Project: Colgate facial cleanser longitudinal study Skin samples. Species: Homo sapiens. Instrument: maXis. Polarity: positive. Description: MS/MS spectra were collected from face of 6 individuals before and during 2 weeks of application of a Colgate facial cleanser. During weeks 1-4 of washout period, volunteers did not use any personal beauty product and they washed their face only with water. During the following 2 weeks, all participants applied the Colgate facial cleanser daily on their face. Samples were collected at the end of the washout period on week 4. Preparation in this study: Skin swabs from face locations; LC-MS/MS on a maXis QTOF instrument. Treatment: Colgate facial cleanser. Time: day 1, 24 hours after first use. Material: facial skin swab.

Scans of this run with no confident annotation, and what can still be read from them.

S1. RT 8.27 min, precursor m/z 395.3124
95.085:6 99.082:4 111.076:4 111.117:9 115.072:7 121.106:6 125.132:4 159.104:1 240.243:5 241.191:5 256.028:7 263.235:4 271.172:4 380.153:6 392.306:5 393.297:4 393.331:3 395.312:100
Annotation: Low-mass fragments fit 125.132 C9H17+, 111.117 C8H15+.

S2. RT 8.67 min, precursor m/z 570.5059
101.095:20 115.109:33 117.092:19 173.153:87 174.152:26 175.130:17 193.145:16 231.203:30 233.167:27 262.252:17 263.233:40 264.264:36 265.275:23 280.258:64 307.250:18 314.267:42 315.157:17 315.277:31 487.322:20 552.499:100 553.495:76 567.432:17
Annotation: Ion formula probably C34H68NO5+. Some main peaks are unassigned, so the spectrum may be mixed.

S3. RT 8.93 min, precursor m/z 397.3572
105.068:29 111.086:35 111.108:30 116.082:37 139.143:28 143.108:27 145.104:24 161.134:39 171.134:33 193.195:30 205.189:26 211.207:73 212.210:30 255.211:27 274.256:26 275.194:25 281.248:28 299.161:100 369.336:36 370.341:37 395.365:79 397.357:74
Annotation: Low-mass fragments fit 143.108 C8H15O2+.

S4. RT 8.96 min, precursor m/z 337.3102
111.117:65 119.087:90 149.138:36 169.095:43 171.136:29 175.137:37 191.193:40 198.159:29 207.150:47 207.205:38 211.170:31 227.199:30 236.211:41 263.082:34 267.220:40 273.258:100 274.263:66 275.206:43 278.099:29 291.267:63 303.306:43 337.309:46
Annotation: Ion formula probably C22H41O2+. Some main peaks are unassigned, so the spectrum may be mixed.

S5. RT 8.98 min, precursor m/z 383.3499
101.059:12[C5H9O2+] 169.123:100[C10H17O2+] 170.124:8 170.159:4 203.091:15 207.150:13 230.206:9 242.169:12 252.239:10 257.190:18 279.172:8 301.289:9[C22H37+ (loss of C2H10O3)] 333.278:9 338.352:14 342.230:9 343.032:6 344.211:10 364.331:7 367.359:8 381.321:27
Annotation: Ion formula probably C24H47O3+. This scan alone may not settle the call.

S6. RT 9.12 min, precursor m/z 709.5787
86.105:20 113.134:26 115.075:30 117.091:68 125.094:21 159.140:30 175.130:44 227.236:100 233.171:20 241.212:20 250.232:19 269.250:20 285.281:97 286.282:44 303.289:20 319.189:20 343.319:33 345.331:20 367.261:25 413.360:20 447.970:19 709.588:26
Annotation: Ion formula probably C39H81O10+. This scan alone may not settle the call.

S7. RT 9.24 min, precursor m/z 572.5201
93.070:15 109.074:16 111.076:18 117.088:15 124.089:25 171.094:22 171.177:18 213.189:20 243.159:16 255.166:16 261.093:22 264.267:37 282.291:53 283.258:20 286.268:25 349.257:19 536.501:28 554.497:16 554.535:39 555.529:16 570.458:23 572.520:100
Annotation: Ion formula probably C34H70NO5+. This scan alone may not settle the call.

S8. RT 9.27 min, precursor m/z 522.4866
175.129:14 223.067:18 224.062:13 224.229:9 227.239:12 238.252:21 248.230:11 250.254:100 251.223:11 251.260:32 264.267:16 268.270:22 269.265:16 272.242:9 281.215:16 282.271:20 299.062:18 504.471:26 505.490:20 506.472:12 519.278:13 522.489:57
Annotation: Ion formula probably C33H64NO3+.

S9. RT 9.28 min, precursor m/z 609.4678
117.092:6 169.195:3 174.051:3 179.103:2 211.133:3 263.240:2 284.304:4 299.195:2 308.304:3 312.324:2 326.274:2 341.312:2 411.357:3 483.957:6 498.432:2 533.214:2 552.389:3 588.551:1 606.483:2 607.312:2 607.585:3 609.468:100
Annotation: Low-mass fragments fit 169.195 C12H25+, 117.092 C6H13O2+.

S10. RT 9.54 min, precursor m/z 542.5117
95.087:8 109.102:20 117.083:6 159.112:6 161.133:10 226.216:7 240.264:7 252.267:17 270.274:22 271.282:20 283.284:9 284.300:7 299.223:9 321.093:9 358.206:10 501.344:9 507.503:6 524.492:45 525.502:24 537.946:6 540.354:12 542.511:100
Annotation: Ion formula probably C33H68NO4+. Another ion of the same compound would help confirm this.

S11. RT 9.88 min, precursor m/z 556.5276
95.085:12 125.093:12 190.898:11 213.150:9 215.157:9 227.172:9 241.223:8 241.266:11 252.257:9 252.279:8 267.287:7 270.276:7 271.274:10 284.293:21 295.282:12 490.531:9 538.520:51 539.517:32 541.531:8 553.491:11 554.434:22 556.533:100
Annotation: A weak lead: Cer 34:0;O3, C34H69NO4, [M+H]+.
